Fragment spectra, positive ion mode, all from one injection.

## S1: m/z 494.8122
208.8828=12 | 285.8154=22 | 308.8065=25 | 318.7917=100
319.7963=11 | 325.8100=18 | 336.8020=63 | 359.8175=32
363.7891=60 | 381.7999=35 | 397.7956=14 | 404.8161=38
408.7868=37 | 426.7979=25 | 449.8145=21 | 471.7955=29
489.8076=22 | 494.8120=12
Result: Likely inorganic or metal-containing ion. Observed at 11.6 min.

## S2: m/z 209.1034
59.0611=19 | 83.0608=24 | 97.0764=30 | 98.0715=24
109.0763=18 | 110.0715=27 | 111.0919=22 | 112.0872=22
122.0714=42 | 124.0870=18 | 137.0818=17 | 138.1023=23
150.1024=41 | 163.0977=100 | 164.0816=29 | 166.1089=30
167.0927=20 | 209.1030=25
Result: Tentative composition C9H13N4O2+. Observed at 12.0 min.
Peak formulas, by exact mass: 59.0611 C2H7N2+ (C7H6N2O2 lost) | 83.0608 C4H7N2+ (C5H6N2O2 lost) | 97.0764 C5H9N2+ (C4H4N2O2 lost) | 98.0715 C4H8N3+ (C5H5NO2 lost) | 109.0763 C6H9N2+ (C3H4N2O2 lost) | 110.0715 C5H8N3+ (C4H5NO2 lost) | 111.0919 C6H11N2+ (C3H2N2O2 lost) | 112.0872 C5H10N3+ (C4H3NO2 lost) | 122.0714 C6H8N3+ (C3H5NO2 lost) | 124.0870 C6H10N3+ (C3H3NO2 lost) | 137.0818 C6H9N4+ (C3H4O2 lost) | 138.1023 C7H12N3+ (C2HNO2 lost) | 150.1024 C8H12N3+ (CHNO2 lost) | 163.0977 C8H11N4+ (CH2O2 lost) | 164.0816 C8H10N3O+ (CH3NO lost) | 167.0927 C7H11N4O+ (C2H2O lost) | 209.1030 C9H13N4O2+ (precursor)

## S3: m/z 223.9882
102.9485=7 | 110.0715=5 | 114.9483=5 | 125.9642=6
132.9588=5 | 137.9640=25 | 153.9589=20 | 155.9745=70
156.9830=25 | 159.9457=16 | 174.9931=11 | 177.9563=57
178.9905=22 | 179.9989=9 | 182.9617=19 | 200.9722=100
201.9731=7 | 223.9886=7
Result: Likely inorganic or metal-containing ion. Observed at 12.0 min.

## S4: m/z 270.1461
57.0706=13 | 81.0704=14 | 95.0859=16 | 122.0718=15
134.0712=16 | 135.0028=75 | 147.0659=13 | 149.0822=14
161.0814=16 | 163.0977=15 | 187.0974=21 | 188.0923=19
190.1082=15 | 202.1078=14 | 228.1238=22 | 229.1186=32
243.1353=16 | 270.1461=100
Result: Mass differences fit HCN to 243.1353. Fragments with one fitting formula: 163.0977 C8H11N4+, 161.0814 C7H13O4+, 149.0822 C7H9N4+, 147.0659 C6H11O4+, 134.0712 C7H8N3+, 122.0718 C6H8N3+, 95.0859 C7H11+, 81.0704 C6H9+. Formula: undetermined. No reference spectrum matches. Observed at 11.9 min.

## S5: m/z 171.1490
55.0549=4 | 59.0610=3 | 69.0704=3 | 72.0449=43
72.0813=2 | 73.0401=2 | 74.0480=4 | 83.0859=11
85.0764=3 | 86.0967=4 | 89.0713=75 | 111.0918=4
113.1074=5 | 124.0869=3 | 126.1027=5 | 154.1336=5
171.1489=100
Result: [M+H]+ of C9H18N2O; best candidate, uncertain: 3-Cyclohexyl-1,1-dimethylurea, CN(C)C(=O)NC1CCCCC1. Observed at 11.7 min.
Peak formulas, by exact mass: 55.0549 C4H7+ (C5H12N2O lost) | 59.0610 C2H7N2+ (C7H12O lost) | 69.0704 C5H9+ (C4H10N2O lost) | 72.0449 C3H6NO+ (C6H13N lost) | 83.0859 C6H11+ (C3H8N2O lost) | 86.0967 C5H12N+ (C4H7NO lost) | 89.0713 C3H9N2O+ (C6H10 lost) | 111.0918 C6H11N2+ (C3H8O lost) | 113.1074 C6H13N2+ (C3H6O lost) | 171.1489 C9H19N2O+ (precursor)
Structure candidates for C9H18N2O [M+H]+, most likely first: 3-Cyclohexyl-1,1-dimethylurea, CN(C)C(=O)NC1CCCCC1 (0.64) | other (0.36)

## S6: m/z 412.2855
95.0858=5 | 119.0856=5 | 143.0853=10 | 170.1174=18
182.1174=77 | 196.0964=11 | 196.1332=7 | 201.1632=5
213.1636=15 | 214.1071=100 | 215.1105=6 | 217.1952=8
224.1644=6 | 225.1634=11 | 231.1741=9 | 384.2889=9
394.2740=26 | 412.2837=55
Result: Composition C26H38NO3+; not identified further. Class: Prenol lipids. Observed at 11.6 min.
Peak formulas, by exact mass: 95.0858 C7H11+ | 119.0856 C9H11+ | 143.0853 C11H11+ | 170.1174 C9H16NO2+ | 182.1174 C10H16NO2+ | 196.0964 C10H14NO3+ | 196.1332 C11H18NO2+ | 201.1632 C15H21+ | 213.1636 C16H21+ (C10H17NO3 lost) | 217.1952 C16H25+ (C10H13NO3 lost) | 224.1644 C13H22NO2+ (C13H16O lost) | 225.1634 C17H21+ (C9H17NO3 lost) | 231.1741 C16H23O+ (C10H15NO2 lost) | 394.2740 C26H36NO2+ (H2O lost) | 412.2837 C26H38NO3+ (precursor)

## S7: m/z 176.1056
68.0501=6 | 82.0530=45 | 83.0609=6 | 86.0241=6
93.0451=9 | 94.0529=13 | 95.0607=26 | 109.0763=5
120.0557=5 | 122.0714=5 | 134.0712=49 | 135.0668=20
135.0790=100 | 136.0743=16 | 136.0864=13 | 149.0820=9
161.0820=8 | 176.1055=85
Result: Fragments with one fitting formula: 161.0820 C8H9N4+, 149.0820 C7H9N4+, 135.0668 C6H7N4+, 134.0712 C7H8N3+, 122.0714 C6H8N3+, 120.0557 C6H6N3+, 68.0501 C4H6N+. Formula: undetermined. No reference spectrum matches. Observed at 11.9 min.

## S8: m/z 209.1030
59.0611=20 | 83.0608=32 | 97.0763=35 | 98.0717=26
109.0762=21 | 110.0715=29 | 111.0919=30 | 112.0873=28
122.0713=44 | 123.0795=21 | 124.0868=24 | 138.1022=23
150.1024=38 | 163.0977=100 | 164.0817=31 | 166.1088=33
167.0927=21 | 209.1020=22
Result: Tentative composition C9H13N4O2+. Observed at 11.6 min.
Peak formulas, by exact mass: 59.0611 C2H7N2+ (C7H6N2O2 lost) | 83.0608 C4H7N2+ (C5H6N2O2 lost) | 97.0763 C5H9N2+ (C4H4N2O2 lost) | 98.0717 C4H8N3+ (C5H5NO2 lost) | 109.0762 C6H9N2+ (C3H4N2O2 lost) | 110.0715 C5H8N3+ (C4H5NO2 lost) | 111.0919 C6H11N2+ (C3H2N2O2 lost) | 112.0873 C5H10N3+ (C4H3NO2 lost) | 122.0713 C6H8N3+ (C3H5NO2 lost) | 123.0795 C6H9N3+• | 124.0868 C6H10N3+ (C3H3NO2 lost) | 138.1022 C7H12N3+ (C2HNO2 lost) | 150.1024 C8H12N3+ (CHNO2 lost) | 163.0977 C8H11N4+ (CH2O2 lost) | 164.0817 C8H10N3O+ (CH3NO lost) | 167.0927 C7H11N4O+ (C2H2O lost) | 209.1020 C9H13N4O2+ (precursor)

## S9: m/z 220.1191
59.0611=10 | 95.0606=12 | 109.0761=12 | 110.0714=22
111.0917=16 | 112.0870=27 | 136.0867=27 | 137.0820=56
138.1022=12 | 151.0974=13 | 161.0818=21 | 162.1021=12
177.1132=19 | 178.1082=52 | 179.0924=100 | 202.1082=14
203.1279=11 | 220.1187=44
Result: Tentative composition C10H14N5O+. Observed at 11.8 min.
Peak formulas, by exact mass: 59.0611 C2H7N2+ (C8H7N3O lost) | 95.0606 C5H7N2+ (C5H7N3O lost) | 109.0761 C6H9N2+ (C4H5N3O lost) | 110.0714 C5H8N3+ (C5H6N2O lost) | 111.0917 C6H11N2+ (C4H3N3O lost) | 112.0870 C5H10N3+ (C5H4N2O lost) | 136.0867 C7H10N3+ (C3H4N2O lost) | 137.0820 C6H9N4+ (C4H5NO lost) | 138.1022 C7H12N3+ (C3H2N2O lost) | 151.0974 C7H11N4+ (C3H3NO lost) | 161.0818 C8H9N4+ (C2H5NO lost) | 162.1021 C9H12N3+ (CH2N2O lost) | 178.1082 C8H12N5+ (C2H2O lost) | 179.0924 C8H11N4O+ (C2H3N lost) | 202.1082 C10H12N5+ (H2O lost) | 220.1187 C10H14N5O+ (precursor)

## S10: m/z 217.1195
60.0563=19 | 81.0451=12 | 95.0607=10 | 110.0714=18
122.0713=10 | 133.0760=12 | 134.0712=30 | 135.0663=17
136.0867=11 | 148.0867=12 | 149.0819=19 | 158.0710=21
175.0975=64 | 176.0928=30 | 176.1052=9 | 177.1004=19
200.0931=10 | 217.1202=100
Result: Tentative composition C10H13N6+. Observed at 11.7 min.
Peak formulas, by exact mass: 81.0451 C4H5N2+ (C6H8N4 lost) | 95.0607 C5H7N2+ (C5H6N4 lost) | 110.0714 C5H8N3+ (C5H5N3 lost) | 122.0713 C6H8N3+ (C4H5N3 lost) | 133.0760 C8H9N2+ (C2H4N4 lost) | 134.0712 C7H8N3+ (C3H5N3 lost) | 135.0663 C6H7N4+ (C4H6N2 lost) | 136.0867 C7H10N3+ (C3H3N3 lost) | 148.0867 C8H10N3+ (C2H3N3 lost) | 149.0819 C7H9N4+ (C3H4N2 lost) | 158.0710 C9H8N3+ (CH5N3 lost) | 175.0975 C9H11N4+ (CH2N2 lost) | 176.0928 C8H10N5+ (C2H3N lost) | 176.1052 C9H12N4+• | 200.0931 C10H10N5+ (NH3 lost) | 217.1202 C10H13N6+ (precursor)

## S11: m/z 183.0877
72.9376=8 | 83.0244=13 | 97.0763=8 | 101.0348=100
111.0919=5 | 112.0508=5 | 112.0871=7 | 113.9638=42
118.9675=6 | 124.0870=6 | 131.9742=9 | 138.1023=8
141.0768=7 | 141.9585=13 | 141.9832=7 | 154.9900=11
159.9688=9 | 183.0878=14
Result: Tentative composition C7H11N4O2+. Observed at 11.6 min.
Peak formulas, by exact mass: 83.0244 C3H3N2O+ (C4H8N2O lost) | 97.0763 C5H9N2+ (C2H2N2O2 lost) | 101.0348 C3H5N2O2+ (C4H6N2 lost) | 111.0919 C6H11N2+ (CN2O2 lost) | 112.0508 C4H6N3O+ (C3H5NO lost) | 112.0871 C5H10N3+ (C2HNO2 lost) | 124.0870 C6H10N3+ (CHNO2 lost) | 141.0768 C5H9N4O+ (C2H2O lost) | 183.0878 C7H11N4O2+ (precursor)

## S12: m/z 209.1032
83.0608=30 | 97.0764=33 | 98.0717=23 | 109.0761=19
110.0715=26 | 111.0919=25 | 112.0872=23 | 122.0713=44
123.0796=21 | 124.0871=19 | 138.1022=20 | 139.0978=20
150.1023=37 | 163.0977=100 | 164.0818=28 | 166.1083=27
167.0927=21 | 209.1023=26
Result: Tentative composition C9H13N4O2+. Observed at 11.8 min.
Peak formulas, by exact mass: 83.0608 C4H7N2+ (C5H6N2O2 lost) | 97.0764 C5H9N2+ (C4H4N2O2 lost) | 98.0717 C4H8N3+ (C5H5NO2 lost) | 109.0761 C6H9N2+ (C3H4N2O2 lost) | 110.0715 C5H8N3+ (C4H5NO2 lost) | 111.0919 C6H11N2+ (C3H2N2O2 lost) | 112.0872 C5H10N3+ (C4H3NO2 lost) | 122.0713 C6H8N3+ (C3H5NO2 lost) | 123.0796 C6H9N3+• | 124.0871 C6H10N3+ (C3H3NO2 lost) | 138.1022 C7H12N3+ (C2HNO2 lost) | 139.0978 C6H11N4+ (C3H2O2 lost) | 150.1023 C8H12N3+ (CHNO2 lost) | 163.0977 C8H11N4+ (CH2O2 lost) | 164.0818 C8H10N3O+ (CH3NO lost) | 167.0927 C7H11N4O+ (C2H2O lost) | 209.1023 C9H13N4O2+ (precursor)

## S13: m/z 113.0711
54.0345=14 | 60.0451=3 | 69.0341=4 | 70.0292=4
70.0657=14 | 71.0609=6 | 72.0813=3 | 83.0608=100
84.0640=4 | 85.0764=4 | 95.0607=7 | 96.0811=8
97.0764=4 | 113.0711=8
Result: C5H9N2O+; most likely C5H8N2O as [M+H]+. No structure assigned. Observed at 11.8 min.
Peak formulas, by exact mass: 54.0345 C3H4N+ (C2H5NO lost) | 69.0341 C4H5O+ (CH4N2 lost) | 70.0292 C3H4NO+ (C2H5N lost) | 70.0657 C4H8N+ (HNCO lost) | 71.0609 C3H7N2+ (C2H2O lost) | 83.0608 C4H7N2+ (CH2O lost) | 85.0764 C4H9N2+ (CO lost) | 95.0607 C5H7N2+ (H2O lost) | 113.0711 C5H9N2O+ (precursor)

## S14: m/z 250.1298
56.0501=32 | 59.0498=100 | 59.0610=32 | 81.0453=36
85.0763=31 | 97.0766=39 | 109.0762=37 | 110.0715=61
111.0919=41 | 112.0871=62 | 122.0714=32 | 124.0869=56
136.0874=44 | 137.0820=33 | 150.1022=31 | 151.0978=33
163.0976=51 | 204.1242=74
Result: Tentative composition C11H16N5O2+. Observed at 11.8 min.
Peak formulas, by exact mass: 56.0501 C3H6N+ (C8H10N4O2 lost) | 59.0498 C3H7O+ (C8H9N5O lost) | 59.0610 C2H7N2+ (C9H9N3O2 lost) | 81.0453 C4H5N2+ (C7H11N3O2 lost) | 85.0763 C4H9N2+ (C7H7N3O2 lost) | 97.0766 C5H9N2+ (C6H7N3O2 lost) | 109.0762 C6H9N2+ (C5H7N3O2 lost) | 110.0715 C5H8N3+ (C6H8N2O2 lost) | 111.0919 C6H11N2+ (C5H5N3O2 lost) | 112.0871 C5H10N3+ (C6H6N2O2 lost) | 122.0714 C6H8N3+ (C5H8N2O2 lost) | 124.0869 C6H10N3+ (C5H6N2O2 lost) | 136.0874 C7H10N3+ (C4H6N2O2 lost) | 137.0820 C6H9N4+ (C5H7NO2 lost) | 150.1022 C8H12N3+ (C3H4N2O2 lost) | 151.0978 C7H11N4+ (C4H5NO2 lost) | 163.0976 C8H11N4+ (C3H5NO2 lost) | 204.1242 C10H14N5+ (CH2O2 lost)
Structure candidates for C11H15N5O2 [M+H]+, most likely first: O=C(O)C(Cc1cnc[nH]1)NCCc1cnc[nH]1 (in silico) (0.15) | other (0.85)

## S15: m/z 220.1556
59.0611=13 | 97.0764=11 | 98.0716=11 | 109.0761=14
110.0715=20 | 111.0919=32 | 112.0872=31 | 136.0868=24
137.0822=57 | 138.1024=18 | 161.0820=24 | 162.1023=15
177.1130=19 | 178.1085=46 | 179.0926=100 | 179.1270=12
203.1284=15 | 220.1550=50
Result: Tentative composition C11H18N5+. Observed at 12.0 min.
Peak formulas, by exact mass: 59.0611 C2H7N2+ (C9H11N3 lost) | 97.0764 C5H9N2+ (C6H9N3 lost) | 98.0716 C4H8N3+ (C7H10N2 lost) | 109.0761 C6H9N2+ (C5H9N3 lost) | 110.0715 C5H8N3+ (C6H10N2 lost) | 111.0919 C6H11N2+ (C5H7N3 lost) | 112.0872 C5H10N3+ (C6H8N2 lost) | 136.0868 C7H10N3+ (C4H8N2 lost) | 137.0822 C6H9N4+ (C5H9N lost) | 138.1024 C7H12N3+ (C4H6N2 lost) | 161.0820 C8H9N4+ (C3H9N lost) | 162.1023 C9H12N3+ (C2H6N2 lost) | 178.1085 C8H12N5+ (C3H6 lost) | 220.1550 C11H18N5+ (precursor)

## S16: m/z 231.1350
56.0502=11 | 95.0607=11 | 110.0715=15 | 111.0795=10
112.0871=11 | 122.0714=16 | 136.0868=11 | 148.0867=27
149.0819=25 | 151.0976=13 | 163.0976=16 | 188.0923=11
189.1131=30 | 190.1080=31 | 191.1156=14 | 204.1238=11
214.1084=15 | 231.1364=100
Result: Composition C11H15N6+; not identified further. Another ion of the same compound would help confirm this. Observed at 11.7 min.
Peak formulas, by exact mass: 56.0502 C3H6N+ (C8H9N5 lost) | 95.0607 C5H7N2+ (C6H8N4 lost) | 110.0715 C5H8N3+ (C6H7N3 lost) | 112.0871 C5H10N3+ (C6H5N3 lost) | 122.0714 C6H8N3+ (C5H7N3 lost) | 136.0868 C7H10N3+ (C4H5N3 lost) | 148.0867 C8H10N3+ (C3H5N3 lost) | 149.0819 C7H9N4+ (C4H6N2 lost) | 151.0976 C7H11N4+ (C4H4N2 lost) | 163.0976 C8H11N4+ (C3H4N2 lost) | 189.1131 C10H13N4+ (CH2N2 lost) | 204.1238 C10H14N5+ (HCN lost) | 214.1084 C11H12N5+ (NH3 lost) | 231.1364 C11H15N6+ (precursor)

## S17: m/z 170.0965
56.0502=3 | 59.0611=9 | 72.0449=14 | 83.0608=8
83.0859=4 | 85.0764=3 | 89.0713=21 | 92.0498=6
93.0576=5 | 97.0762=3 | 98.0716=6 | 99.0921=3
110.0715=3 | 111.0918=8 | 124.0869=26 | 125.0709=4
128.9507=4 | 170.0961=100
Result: Tentative composition C12H12N+. Observed at 11.7 min.

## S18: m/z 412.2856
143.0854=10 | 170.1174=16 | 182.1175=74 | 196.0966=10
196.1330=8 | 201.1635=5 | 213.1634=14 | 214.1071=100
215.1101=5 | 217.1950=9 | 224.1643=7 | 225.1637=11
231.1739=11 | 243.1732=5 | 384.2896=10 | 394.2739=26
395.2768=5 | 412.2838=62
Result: Composition C26H38NO3+; not identified further. Observed at 11.9 min.
Peak formulas, by exact mass: 143.0854 C11H11+ | 170.1174 C9H16NO2+ | 182.1175 C10H16NO2+ | 196.0966 C10H14NO3+ | 196.1330 C11H18NO2+ | 201.1635 C15H21+ | 213.1634 C16H21+ (C10H17NO3 lost) | 217.1950 C16H25+ (C10H13NO3 lost) | 224.1643 C13H22NO2+ (C13H16O lost) | 225.1637 C17H21+ (C9H17NO3 lost) | 231.1739 C16H23O+ (C10H15NO2 lost) | 384.2896 C25H38NO2+ (CO lost) | 394.2739 C26H36NO2+ (H2O lost) | 412.2838 C26H38NO3+ (precursor)

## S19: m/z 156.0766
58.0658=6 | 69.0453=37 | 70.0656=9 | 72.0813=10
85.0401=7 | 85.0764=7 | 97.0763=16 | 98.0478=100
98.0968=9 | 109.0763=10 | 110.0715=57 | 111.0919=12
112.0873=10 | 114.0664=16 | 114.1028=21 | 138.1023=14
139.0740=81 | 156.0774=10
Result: Likely histidine, NC(Cc1c[nH]cn1)C(=O)O (C6H9N3O2, [M+H]+). Observed at 11.9 min.
Peak formulas, by exact mass: 58.0658 C3H8N+ (C3H2N2O2 lost) | 69.0453 C3H5N2+ (C3H5NO2 lost) | 70.0656 C4H8N+ (C2H2N2O2 lost) | 72.0813 C4H10N+ (C2N2O2 lost) | 85.0401 C3H5N2O+ (C3H5NO lost) | 85.0764 C4H9N2+ (C2HNO2 lost) | 97.0763 C5H9N2+ (CHNO2 lost) | 110.0715 C5H8N3+ histidine immonium | 112.0873 C5H10N3+ (CO2 lost) | 114.0664 C4H8N3O+ (C2H2O lost) | 139.0740 C6H9N3O+• | 156.0774 C6H10N3O2+ (precursor)
Structure candidates for C6H9N3O2 [M+H]+, most likely first: histidine, NC(Cc1c[nH]cn1)C(=O)O (0.76) | other (0.24)

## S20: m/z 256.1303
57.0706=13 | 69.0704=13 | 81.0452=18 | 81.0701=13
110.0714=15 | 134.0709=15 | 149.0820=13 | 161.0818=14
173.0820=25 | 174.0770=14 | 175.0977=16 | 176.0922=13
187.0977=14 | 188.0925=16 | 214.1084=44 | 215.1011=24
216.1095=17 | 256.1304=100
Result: Fragments with one fitting formula: 149.0820 C7H9N4+, 134.0709 C7H8N3+, 110.0714 C5H8N3+, 81.0701 C6H9+, 81.0452 C4H5N2+, 69.0704 C5H9+. Formula: undetermined. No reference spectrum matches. Observed at 11.7 min.

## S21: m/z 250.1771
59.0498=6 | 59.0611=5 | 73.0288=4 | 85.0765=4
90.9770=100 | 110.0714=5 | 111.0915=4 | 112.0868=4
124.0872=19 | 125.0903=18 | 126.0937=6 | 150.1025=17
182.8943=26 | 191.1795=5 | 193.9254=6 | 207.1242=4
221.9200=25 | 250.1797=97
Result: Fragments with one fitting formula: 59.0498 C3H7O+. Formula: undetermined. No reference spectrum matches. Observed at 12.0 min.

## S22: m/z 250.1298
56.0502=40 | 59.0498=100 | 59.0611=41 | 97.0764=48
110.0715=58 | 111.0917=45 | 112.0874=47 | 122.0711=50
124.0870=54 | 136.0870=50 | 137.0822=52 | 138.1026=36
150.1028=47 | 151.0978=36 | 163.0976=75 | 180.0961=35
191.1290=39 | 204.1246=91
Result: Tentative composition C11H16N5O2+. Observed at 11.6 min.
Peak formulas, by exact mass: 56.0502 C3H6N+ (C8H10N4O2 lost) | 59.0498 C3H7O+ (C8H9N5O lost) | 59.0611 C2H7N2+ (C9H9N3O2 lost) | 97.0764 C5H9N2+ (C6H7N3O2 lost) | 110.0715 C5H8N3+ (C6H8N2O2 lost) | 111.0917 C6H11N2+ (C5H5N3O2 lost) | 112.0874 C5H10N3+ (C6H6N2O2 lost) | 122.0711 C6H8N3+ (C5H8N2O2 lost) | 124.0870 C6H10N3+ (C5H6N2O2 lost) | 136.0870 C7H10N3+ (C4H6N2O2 lost) | 137.0822 C6H9N4+ (C5H7NO2 lost) | 138.1026 C7H12N3+ (C4H4N2O2 lost) | 150.1028 C8H12N3+ (C3H4N2O2 lost) | 151.0978 C7H11N4+ (C4H5NO2 lost) | 163.0976 C8H11N4+ (C3H5NO2 lost) | 191.1290 C10H15N4+ (CHNO2 lost) | 204.1246 C10H14N5+ (CH2O2 lost)
Structure candidates for C11H15N5O2 [M+H]+, most likely first: O=C(O)C(Cc1cnc[nH]1)NCCc1cnc[nH]1 (in silico) (0.15) | other (0.85)

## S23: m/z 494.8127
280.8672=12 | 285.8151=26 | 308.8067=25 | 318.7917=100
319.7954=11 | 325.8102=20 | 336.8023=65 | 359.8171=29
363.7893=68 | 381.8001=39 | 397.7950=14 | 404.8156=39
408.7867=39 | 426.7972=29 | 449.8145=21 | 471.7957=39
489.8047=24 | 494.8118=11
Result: Likely inorganic or metal-containing ion. Observed at 11.9 min.

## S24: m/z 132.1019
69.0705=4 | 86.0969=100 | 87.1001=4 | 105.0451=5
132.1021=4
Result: Tentatively Leucine, CC(C)CC(N)C(=O)O or a related isomer (C6H13NO2, [M+H]+). Class: Carboxylic acids and derivatives. Observed at 11.9 min.
Peak formulas, by exact mass: 69.0705 C5H9+ (CH5NO2 lost) | 86.0969 C5H12N+ (CH2O2 lost) | 132.1021 C6H14NO2+ (precursor)
Structure candidates for C6H13NO2 [M+H]+, most likely first: Leucine, CC(C)CC(N)C(=O)O (0.52) | Isoleucine, CCC(C)C(N)C(=O)O (0.05) | other (0.43)

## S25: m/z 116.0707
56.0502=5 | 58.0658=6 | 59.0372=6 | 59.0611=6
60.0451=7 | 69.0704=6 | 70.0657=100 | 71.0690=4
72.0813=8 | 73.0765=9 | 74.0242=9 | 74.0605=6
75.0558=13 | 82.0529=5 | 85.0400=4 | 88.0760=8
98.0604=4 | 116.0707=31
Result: [M+H]+ of C5H9NO2; best candidate, uncertain: Proline, O=C(O)C1CCCN1. Observed at 11.7 min.
Peak formulas, by exact mass: 56.0502 C3H6N+ (C2H4O2 lost) | 58.0658 C3H8N+ (C2H2O2 lost) | 60.0451 C2H6NO+ (C3H4O lost) | 70.0657 C4H8N+ (CH2O2 lost) | 72.0813 C4H10N+ (CO2 lost) | 74.0242 C2H4NO2+ (C3H6 lost) | 74.0605 C3H8NO+ (C2H2O lost) | 88.0760 C4H10NO+ (CO lost) | 116.0707 C5H10NO2+ (precursor)
Structure candidates for C5H9NO2 [M+H]+, most likely first: Proline, O=C(O)C1CCCN1 (0.64) | 2-(prop-1-enylamino)acetic acid, CC=CNCC(=O)O (0.05) | other (0.31)

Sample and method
Acquired on: Q Exactive
Sample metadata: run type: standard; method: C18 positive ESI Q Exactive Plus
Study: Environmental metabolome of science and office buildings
Keywords: built environment
Accession: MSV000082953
